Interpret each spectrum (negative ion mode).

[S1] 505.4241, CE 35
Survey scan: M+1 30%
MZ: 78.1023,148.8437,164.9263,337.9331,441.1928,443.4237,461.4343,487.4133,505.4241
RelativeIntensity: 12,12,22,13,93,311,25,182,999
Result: Tentatively the lipid FA 32:3;O2 (C32H58O4, [M-H]-). tR 183 s.
Assigned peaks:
  443.4237: C31H55O- loss of CH2O3
  461.4343: C31H57O2- loss of CO2
  487.4133: C32H55O3- loss of H2O
  505.4241: precursor

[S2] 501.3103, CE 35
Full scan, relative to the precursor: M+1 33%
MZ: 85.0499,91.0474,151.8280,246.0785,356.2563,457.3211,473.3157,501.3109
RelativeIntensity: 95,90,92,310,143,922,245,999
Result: Neutral losses: CO to 473.3157, CO2 to 457.3211. Tentative formulas, best first: C32H41N2O3- 0.16. tR 183 s.

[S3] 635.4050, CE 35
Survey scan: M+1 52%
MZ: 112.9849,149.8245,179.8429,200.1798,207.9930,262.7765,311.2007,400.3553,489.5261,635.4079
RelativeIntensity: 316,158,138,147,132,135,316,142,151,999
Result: Composition C43H55O4-; not identified further. A better scan would help confirm this. tR 184 s.

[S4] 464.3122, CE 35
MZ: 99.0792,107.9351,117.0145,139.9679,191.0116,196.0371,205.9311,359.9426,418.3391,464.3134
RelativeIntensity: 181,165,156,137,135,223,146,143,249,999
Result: Composition C23H47NO6P-; not identified further. A better scan would help confirm this. tR 185 s.

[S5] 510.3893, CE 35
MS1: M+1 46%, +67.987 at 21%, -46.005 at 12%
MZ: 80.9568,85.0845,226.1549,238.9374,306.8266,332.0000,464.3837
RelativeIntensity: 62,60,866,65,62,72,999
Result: Neutral losses: CH2O2 to 464.3837. Tentative formulas, best first: C28H52N3O5- 0.32; C26H57NO6P- 0.09. tR 185 s.

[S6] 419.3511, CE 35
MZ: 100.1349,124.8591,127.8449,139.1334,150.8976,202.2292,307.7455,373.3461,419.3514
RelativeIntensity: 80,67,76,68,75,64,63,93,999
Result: Composition C27H47O3-; not identified further. A better scan would help confirm this. The spectrum may be mixed. tR 186 s.

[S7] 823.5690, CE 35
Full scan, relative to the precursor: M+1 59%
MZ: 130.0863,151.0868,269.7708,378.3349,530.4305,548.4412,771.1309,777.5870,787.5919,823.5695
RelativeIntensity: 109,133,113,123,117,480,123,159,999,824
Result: Neutral losses: HCl to 787.5919. tR 186 s.

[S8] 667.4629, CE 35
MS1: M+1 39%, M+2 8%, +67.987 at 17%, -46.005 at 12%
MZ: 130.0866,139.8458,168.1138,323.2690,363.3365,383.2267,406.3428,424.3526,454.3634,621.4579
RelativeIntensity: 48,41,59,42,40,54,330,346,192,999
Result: Neutral losses: CH2O2 to 621.4579. Tentative formulas, best first: C35H63N4O8- 0.16. tR 188 s.

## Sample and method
Organism or sample type: Homo sapiens
Instrument: Obitrap ID-X Tribrid
Decomposition stage: Skeletonised
Clinical group: deceased body donor
Material: tibial bone
Method: HILIC, negative ESI, metabolomics
Time: 834 days post-mortem
Dataset: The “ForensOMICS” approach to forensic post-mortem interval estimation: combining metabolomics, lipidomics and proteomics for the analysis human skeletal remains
